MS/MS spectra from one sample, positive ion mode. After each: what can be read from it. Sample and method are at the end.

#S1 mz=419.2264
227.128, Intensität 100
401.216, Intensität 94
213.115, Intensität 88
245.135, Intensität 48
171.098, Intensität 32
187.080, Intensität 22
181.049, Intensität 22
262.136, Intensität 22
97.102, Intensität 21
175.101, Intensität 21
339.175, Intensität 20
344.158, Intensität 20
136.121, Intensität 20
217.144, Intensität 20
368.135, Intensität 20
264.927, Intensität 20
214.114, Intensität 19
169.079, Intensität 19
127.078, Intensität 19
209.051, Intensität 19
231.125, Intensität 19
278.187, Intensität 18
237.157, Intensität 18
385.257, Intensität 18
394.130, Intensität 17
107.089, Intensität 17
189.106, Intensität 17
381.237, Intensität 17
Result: Ion formula probably C20H35O9+. A better scan would help confirm this. Some main peaks are unassigned, so the spectrum may be mixed. RT = 4.2 min

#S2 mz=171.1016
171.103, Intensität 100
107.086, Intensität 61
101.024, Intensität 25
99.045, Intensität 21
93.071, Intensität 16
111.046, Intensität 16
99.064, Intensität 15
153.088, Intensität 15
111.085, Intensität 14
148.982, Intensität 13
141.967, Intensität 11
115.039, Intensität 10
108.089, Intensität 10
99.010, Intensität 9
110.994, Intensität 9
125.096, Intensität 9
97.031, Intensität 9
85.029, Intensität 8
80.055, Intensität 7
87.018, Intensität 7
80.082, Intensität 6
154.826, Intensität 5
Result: Likely formula C9H14O3 ([M+H]+, ion C9H15O3+). RT = 4.2 min

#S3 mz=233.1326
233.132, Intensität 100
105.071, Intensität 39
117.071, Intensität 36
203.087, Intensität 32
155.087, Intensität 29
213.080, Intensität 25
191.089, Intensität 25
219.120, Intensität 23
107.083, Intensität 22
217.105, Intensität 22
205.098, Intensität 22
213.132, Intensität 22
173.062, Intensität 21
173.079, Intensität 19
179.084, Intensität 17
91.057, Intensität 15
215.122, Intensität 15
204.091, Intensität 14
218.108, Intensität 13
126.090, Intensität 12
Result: Ion formula probably C18H17+. This spectrum alone may not be enough to confirm it. RT = 4.2 min

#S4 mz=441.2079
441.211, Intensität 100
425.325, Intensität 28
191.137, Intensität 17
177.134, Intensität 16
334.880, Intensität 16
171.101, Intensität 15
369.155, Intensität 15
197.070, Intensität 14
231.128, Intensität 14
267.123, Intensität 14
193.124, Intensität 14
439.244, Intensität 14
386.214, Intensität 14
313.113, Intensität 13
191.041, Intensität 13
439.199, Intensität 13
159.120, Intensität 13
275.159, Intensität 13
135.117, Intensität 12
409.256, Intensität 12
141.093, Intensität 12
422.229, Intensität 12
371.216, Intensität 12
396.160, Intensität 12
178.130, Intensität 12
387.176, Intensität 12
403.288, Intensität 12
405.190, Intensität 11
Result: Composition C20H34NaO9+; not identified further. This ion alone may not settle the call. Some main peaks are unassigned, so the spectrum may be mixed. RT = 4.2 min

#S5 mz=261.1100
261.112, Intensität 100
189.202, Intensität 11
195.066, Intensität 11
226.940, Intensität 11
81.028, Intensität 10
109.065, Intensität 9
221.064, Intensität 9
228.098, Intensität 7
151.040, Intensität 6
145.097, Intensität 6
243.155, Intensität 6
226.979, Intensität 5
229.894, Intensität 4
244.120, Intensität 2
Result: Small ions: 145.097 C6H13N2O2+, 109.065 C7H9O+. No confident formula. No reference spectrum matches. RT = 4.2 min

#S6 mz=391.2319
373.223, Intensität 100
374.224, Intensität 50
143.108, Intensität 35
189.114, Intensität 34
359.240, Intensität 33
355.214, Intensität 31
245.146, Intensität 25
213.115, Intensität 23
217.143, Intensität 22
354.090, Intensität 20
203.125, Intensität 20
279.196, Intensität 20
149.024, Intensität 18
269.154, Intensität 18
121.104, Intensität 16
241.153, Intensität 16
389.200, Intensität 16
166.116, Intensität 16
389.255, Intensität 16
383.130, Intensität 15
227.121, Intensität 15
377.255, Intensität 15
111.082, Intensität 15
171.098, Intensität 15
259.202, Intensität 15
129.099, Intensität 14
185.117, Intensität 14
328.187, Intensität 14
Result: Ion formula probably C19H35O8+. A better scan would help confirm this. Some main peaks are unassigned, so the spectrum may be mixed. RT = 4.1 min

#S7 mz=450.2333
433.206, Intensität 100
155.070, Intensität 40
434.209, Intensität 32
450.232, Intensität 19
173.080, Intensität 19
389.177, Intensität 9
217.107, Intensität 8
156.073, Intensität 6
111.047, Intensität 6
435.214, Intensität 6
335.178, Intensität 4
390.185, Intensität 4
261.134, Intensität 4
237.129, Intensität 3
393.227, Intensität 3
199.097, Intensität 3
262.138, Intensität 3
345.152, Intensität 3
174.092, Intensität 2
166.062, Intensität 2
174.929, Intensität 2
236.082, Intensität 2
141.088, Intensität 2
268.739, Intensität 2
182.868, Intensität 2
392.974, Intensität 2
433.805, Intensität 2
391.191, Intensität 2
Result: Likely 1,4,7,14,17,20-hexaoxacyclohexacosane-8,13,21,26-tetrone, O=C1CCCCC(=O)OCCOCCOC(=O)CCCCC(=O)OCCOCCO1 (C20H32O10, [M+NH4]+). Class: Carboxylic acids and derivatives. RT = 4.1 min.
Peak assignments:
  155.070 C8H11O3+
  173.080 C8H13O4+
  217.107 C10H17O5+
  433.206 C20H33O10+ (NH3 lost)
  450.232 C20H36NO10+ precursor
Chance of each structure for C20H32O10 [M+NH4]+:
  1,4,7,14,17,20-hexaoxacyclohexacosane-8,13,21,26-tetrone, O=C1CCCCC(=O)OCCOCCOC(=O)CCCCC(=O)OCCOCCO1 71%
  something else 29%

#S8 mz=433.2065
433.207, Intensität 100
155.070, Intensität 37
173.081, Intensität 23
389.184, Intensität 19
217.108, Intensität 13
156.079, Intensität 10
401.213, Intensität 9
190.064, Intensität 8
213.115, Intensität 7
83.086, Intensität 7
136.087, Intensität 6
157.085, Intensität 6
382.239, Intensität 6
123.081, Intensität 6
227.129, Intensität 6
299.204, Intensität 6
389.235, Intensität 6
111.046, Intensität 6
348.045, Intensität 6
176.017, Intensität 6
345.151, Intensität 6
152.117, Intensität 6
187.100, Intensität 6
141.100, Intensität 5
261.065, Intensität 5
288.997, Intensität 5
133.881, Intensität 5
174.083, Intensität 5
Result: Ion formula probably C20H33O10+. A better scan would help confirm this. RT = 4.2 min

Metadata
Organism or sample type: Homo sapiens
MS platform: maXis
Method: C18 reverse phase, ESI positive, maXis
Clinical group: healthy
Material: skin swab
Extract: ethanol-water (1:1)
Title: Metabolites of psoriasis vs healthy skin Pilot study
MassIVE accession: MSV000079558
